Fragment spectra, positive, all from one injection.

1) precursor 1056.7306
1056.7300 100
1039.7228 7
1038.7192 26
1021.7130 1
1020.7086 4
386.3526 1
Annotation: Main product ions: 1038.7192 C56H100N3O14+, 1020.7086 C56H98N3O13+, 386.3526 C25H44N3+. [M+H]+ of C56H101N3O15; a weak lead is Amycin B, CNC(=N)NCCCC=CCCCC(C)CC(C)C1OC(=O)C(C)C(O)C=CC(C)C(O)CC(O)C(C)C(O)CCC(C)C(O)CC2(O)OC(CC(O)CC(O)CC(O)C(C)C(O)C=CC=CC1C)CC(O)C2O or something close to it. (p = 0.51). Eluted at 6.5 min.
Ranked candidates for C56H101N3O15 [M+H]+: 12% Amycin B, CNC(=N)NCCCC=CCCCC(C)CC(C)C1OC(=O)C(C)C(O)C=CC(C)C(O)CC(O)C(C)C(O)CCC(C)C(O)CC2(O)OC(CC(O)CC(O)CC(O)C(C)C(O)C=CC=CC1C)CC(O)C2O; 4% CN=C(N)NCCCC=CCCCC(C)CC(C)C1OC(=O)C(C)C(O)C=CC(C)C(O)C(C)C(O)C(C)C(O)CCCC(O)CC2(O)OC(CC(O)CC(O)CC(O)C(C)C(O)C=CC=CC1C)CC(O)C2O; 84% none of these

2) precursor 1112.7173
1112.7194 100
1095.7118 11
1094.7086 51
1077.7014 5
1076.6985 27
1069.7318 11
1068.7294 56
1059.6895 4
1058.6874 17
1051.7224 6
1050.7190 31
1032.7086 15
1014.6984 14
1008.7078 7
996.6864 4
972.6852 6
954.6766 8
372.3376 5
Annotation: Ion formula probably C58H102N3O17+. This ion alone may not settle the call. (p = 0.54). Eluted at 6.5 min.

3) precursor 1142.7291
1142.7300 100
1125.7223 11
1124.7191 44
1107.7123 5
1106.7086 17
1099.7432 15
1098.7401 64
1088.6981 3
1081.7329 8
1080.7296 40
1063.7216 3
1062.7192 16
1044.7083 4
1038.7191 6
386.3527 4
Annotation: [M+H]+ of C59H103N3O18; a weak lead is Niphimycin, CNC(=N)NCCCC=CCCCC(C)CC(C)C1OC(=O)C(C)C(O)C=CC(C)C(O)CC(O)C(C)C(O)CCC(C)C(O)CC2(O)OC(CC(OC(=O)CC(=O)O)CC(O)CC(O)C(C)C(O)C=CC=CC1C)CC(O)C2O or something close to it. Class: Macrolides and analogues. (p = 0.52). Eluted at 6.5 min.
Ranked candidates for C59H103N3O18 [M+H]+: 25% Niphimycin, CNC(=N)NCCCC=CCCCC(C)CC(C)C1OC(=O)C(C)C(O)C=CC(C)C(O)CC(O)C(C)C(O)CCC(C)C(O)CC2(O)OC(CC(OC(=O)CC(=O)O)CC(O)CC(O)C(C)C(O)C=CC=CC1C)CC(O)C2O; 21% Scopafungin, CC(CCCC=CCCCN(C)C(=N)N)CC(C)C1OC(=O)C(C)C(O)C=CC(C)C(O)C(C)C(O)C(C)C(O)CCCC(O)CC2(O)OC(CC(OC(=O)CC(=O)O)CC(O)CC(O)C(C)C(O)C=CC=CC1C)CC(O)C2O; 11% niphimycin C, CN=C(N)NCCCC=CCCCC(C)CC(C)C1OC(=O)C(C)C(O)C=CC(C)C(O)CC(O)C(C)C(O)CCC(C)C(O)CC2(O)OC(CC(O)CC(OC(=O)CC(=O)O)CC(O)C(C)C(O)C=CC=CC1C)CC(O)C2O; 43% none of these

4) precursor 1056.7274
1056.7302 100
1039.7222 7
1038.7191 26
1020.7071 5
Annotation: Fragment formulas: 1038.7191 C56H100N3O14+, 1020.7071 C56H98N3O13+. [M+H]+ of C56H101N3O15; a weak lead is Amycin B, CNC(=N)NCCCC=CCCCC(C)CC(C)C1OC(=O)C(C)C(O)C=CC(C)C(O)CC(O)C(C)C(O)CCC(C)C(O)CC2(O)OC(CC(O)CC(O)CC(O)C(C)C(O)C=CC=CC1C)CC(O)C2O or something close to it. (p = 0.51). Eluted at 6.5 min.
Ranked candidates for C56H101N3O15 [M+H]+: 12% Amycin B, CNC(=N)NCCCC=CCCCC(C)CC(C)C1OC(=O)C(C)C(O)C=CC(C)C(O)CC(O)C(C)C(O)CCC(C)C(O)CC2(O)OC(CC(O)CC(O)CC(O)C(C)C(O)C=CC=CC1C)CC(O)C2O; 4% CN=C(N)NCCCC=CCCCC(C)CC(C)C1OC(=O)C(C)C(O)C=CC(C)C(O)C(C)C(O)C(C)C(O)CCCC(O)CC2(O)OC(CC(O)CC(O)CC(O)C(C)C(O)C=CC=CC1C)CC(O)C2O; 84% none of these

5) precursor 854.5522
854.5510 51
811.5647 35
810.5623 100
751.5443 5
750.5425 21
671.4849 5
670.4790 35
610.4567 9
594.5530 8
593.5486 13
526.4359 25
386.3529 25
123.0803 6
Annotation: Precursor loses CO2 to 810.5623. Fragments with one fitting formula: 123.0803 C8H11O+. Eluted at 6.5 min.

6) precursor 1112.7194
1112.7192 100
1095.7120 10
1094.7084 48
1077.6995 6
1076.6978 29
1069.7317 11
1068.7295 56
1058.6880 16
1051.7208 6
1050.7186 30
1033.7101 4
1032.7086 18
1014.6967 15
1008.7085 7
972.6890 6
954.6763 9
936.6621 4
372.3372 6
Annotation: Ion formula probably C58H102N3O17+. This ion alone may not settle the call. (p = 0.77). Eluted at 6.5 min.

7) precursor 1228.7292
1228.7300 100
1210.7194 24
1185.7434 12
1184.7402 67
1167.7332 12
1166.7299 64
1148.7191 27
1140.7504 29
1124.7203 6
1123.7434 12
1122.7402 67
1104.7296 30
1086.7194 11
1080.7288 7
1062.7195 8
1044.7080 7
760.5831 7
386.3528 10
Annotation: Fragments: 1184.7402 C61H106N3O19+, 1122.7402 C60H104N3O16+. [M+H]+ of C62H105N3O21; a weak lead is Niphimycin E, CNC(=N)NCCCC=CCCCC(C)CC(C)C1OC(=O)C(C)C(O)C=CC(C)C(O)CC(O)C(C)C(O)CCC(C)C(OC(=O)CC(=O)O)CC2(O)OC(CC(OC(=O)CC(=O)O)CC(O)CC(O)C(C)C(O)C=CC=CC1C)CC(O)C2O or something close to it. Class: Carboxylic acids and derivatives. (p = 0.51). Eluted at 6.5 min.
Ranked candidates for C62H105N3O21 [M+H]+: 16% 19-O-malonylniphimycin, CNC(=N)NCCCC=CCCCC(C)CC(C)C1OC(=O)C(C)C(O)C=CC(C)C(O)CC(O)C(C)C(O)CCC(C)C(O)CC2(O)OC(CC(OC(=O)CC(=O)O)CC(O)CC(O)C(C)C(O)C=CC=CC1C)CC(OC(=O)CC(=O)O)C2O; 9% Niphimycin D, CN=C(N)NCCCC=CCCCC(C)CC(C)C1OC(=O)C(C)C(O)C=CC(C)C(O)CC(O)C(C)C(O)CCC(C)C(O)CC2(O)OC(CC(O)CC(OC(=O)CC(=O)O)CC(O)C(C)C(O)C=CC=CC1C)CC(OC(=O)CC(=O)O)C2O; 4% Niphimycin E, CNC(=N)NCCCC=CCCCC(C)CC(C)C1OC(=O)C(C)C(O)C=CC(C)C(O)CC(O)C(C)C(O)CCC(C)C(OC(=O)CC(=O)O)CC2(O)OC(CC(OC(=O)CC(=O)O)CC(O)CC(O)C(C)C(O)C=CC=CC1C)CC(O)C2O; 3% CNC(=N)NCCCC=CCCCC(C)CC(C)C1OC(=O)C(C)C(O)C=CC(C)C(O)CC(O)C(C)C(O)CCC(C)C(O)CC2(O)OC(CC(OC(=O)CC(=O)O)CC(O)CC(O)C(C)C(O)C=CC=CC1C)CC(O)C2OC(=O)CC(=O)O; 68% none of these

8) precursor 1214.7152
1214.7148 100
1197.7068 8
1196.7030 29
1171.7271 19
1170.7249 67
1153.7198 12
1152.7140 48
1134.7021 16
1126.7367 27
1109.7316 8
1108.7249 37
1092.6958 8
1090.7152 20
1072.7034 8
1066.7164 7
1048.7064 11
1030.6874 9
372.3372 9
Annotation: Fragments: 1196.7030 C61H102N3O20+, 1170.7249 C60H104N3O19+, 1152.7140 C60H102N3O18+, 1126.7367 C59H104N3O17+, 1108.7249 C59H102N3O16+, 1090.7152 C59H100N3O15+. [M+H]+ of C61H103N3O21; a weak lead is Malonylniphimycin, CNC(=N)NCCCC=CCCCC(C)CC(C)C1OC(=O)C(C)C(O)C=CC(C)C(O)CC(O)C(C)C(O)CCC(C)C(O)CC2(O)OC(CC(OC(=O)CC(=O)O)CC(O)CC(O)CC(O)C=CC=CC1C)CC(OC(=O)CC(=O)O)C2O or something close to it. Class: Carboxylic acids and derivatives. (p = 0.52). Eluted at 6.5 min.
Ranked candidates for C61H103N3O21 [M+H]+: 18% Malonylniphimycin, CNC(=N)NCCCC=CCCCC(C)CC(C)C1OC(=O)C(C)C(O)C=CC(C)C(O)CC(O)C(C)C(O)CCC(C)C(O)CC2(O)OC(CC(OC(=O)CC(=O)O)CC(O)CC(O)CC(O)C=CC=CC1C)CC(OC(=O)CC(=O)O)C2O; 82% none of these

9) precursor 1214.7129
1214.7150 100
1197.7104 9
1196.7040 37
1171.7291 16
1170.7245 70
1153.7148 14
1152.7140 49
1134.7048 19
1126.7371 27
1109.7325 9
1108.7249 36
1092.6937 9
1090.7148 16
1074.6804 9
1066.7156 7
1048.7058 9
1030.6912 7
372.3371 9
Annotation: [M+H]+ of C61H103N3O21; a weak lead is Malonylniphimycin, CNC(=N)NCCCC=CCCCC(C)CC(C)C1OC(=O)C(C)C(O)C=CC(C)C(O)CC(O)C(C)C(O)CCC(C)C(O)CC2(O)OC(CC(OC(=O)CC(=O)O)CC(O)CC(O)CC(O)C=CC=CC1C)CC(OC(=O)CC(=O)O)C2O or something close to it. Class: Carboxylic acids and derivatives. (p = 0.52). Eluted at 6.5 min.
Ranked candidates for C61H103N3O21 [M+H]+: 18% Malonylniphimycin, CNC(=N)NCCCC=CCCCC(C)CC(C)C1OC(=O)C(C)C(O)C=CC(C)C(O)CC(O)C(C)C(O)CCC(C)C(O)CC2(O)OC(CC(OC(=O)CC(=O)O)CC(O)CC(O)CC(O)C=CC=CC1C)CC(OC(=O)CC(=O)O)C2O; 82% none of these

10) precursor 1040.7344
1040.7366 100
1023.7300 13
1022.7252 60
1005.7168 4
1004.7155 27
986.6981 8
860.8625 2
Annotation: Precursor loses H2O to 1022.7252, 2 H2O to 1004.7155. Eluted at 6.5 min.

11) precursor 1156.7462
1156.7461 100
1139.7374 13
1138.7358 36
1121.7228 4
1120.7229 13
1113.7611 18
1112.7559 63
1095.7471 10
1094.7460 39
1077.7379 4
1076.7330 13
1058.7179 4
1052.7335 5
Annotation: Fragment formulas: 1112.7559 C59H106N3O16+, 1094.7460 C59H104N3O15+. [M+H]+ of C60H105N3O18; a weak lead is N'-Methylniphimycin, CN=C(NC)NCCCC=CCCCC(C)CC(C)C1OC(=O)C(C)C(O)C=CC(C)C(O)CC(O)C(C)C(O)CCC(C)C(O)CC2(O)OC(CC(OC(=O)CC(=O)O)CC(O)CC(O)C(C)C(O)C=CC=CC1C)CC(O)C2O or something close to it. Class: Macrolides and analogues. (p = 0.53). Eluted at 6.5 min.
Ranked candidates for C60H105N3O18 [M+H]+: 19% 17-O-methylniphimycin, CN=C(N)NCCCC=CCCCC(C)CC(C)C1OC(=O)C(C)C(O)C=CC(C)C(O)CC(O)C(C)C(O)CCC(C)C(O)CC2(OC)OC(CC(OC(=O)CC(=O)O)CC(O)CC(O)C(C)C(O)C=CC=CC1C)CC(O)C2O; 16% N'-Methylniphimycin, CN=C(NC)NCCCC=CCCCC(C)CC(C)C1OC(=O)C(C)C(O)C=CC(C)C(O)CC(O)C(C)C(O)CCC(C)C(O)CC2(O)OC(CC(OC(=O)CC(=O)O)CC(O)CC(O)C(C)C(O)C=CC=CC1C)CC(O)C2O; 65% none of these

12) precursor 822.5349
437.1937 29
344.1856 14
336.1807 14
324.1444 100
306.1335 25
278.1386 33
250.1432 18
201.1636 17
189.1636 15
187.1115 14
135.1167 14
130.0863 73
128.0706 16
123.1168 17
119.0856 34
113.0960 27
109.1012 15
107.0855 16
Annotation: Ion formula probably C45H76NO12+. (p = 0.54). Eluted at 6.5 min.
Ranked candidates for C45H75NO12 [M+H]+: 15% Meridamycin, CCC1=CCC(C(C)=CC(C)C(C)O)OC(=O)C2CCCCN2C(=O)C(=O)C2(O)OC(CCC2C)CC(O)C(C)C(O)CC(O)CC(O)C(C)=CC(C)CC(C)C1O; 85% none of these

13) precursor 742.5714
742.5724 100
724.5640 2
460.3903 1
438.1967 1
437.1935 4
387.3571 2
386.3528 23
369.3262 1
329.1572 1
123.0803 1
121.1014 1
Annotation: Formula candidates: C44H76N3O6+ 0.13. Fragments with one fitting formula: 123.0803 C8H11O+. Eluted at 6.6 min.

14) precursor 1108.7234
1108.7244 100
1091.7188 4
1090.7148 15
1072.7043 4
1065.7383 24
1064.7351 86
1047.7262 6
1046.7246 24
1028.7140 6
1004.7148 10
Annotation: Precursor loses H2O to 1090.7148, CO2 to 1064.7351. Eluted at 6.6 min.

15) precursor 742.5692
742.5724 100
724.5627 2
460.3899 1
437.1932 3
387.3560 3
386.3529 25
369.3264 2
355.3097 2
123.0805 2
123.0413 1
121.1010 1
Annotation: Fragments with one fitting formula: 123.0805 C8H11O+, 121.1010 C9H13+. Eluted at 6.6 min.

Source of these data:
Mass spectrometer: Q Exactive
Study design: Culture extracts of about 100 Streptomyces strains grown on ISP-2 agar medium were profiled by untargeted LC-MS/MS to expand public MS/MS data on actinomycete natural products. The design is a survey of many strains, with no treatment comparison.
Run type: pooled QC
Method: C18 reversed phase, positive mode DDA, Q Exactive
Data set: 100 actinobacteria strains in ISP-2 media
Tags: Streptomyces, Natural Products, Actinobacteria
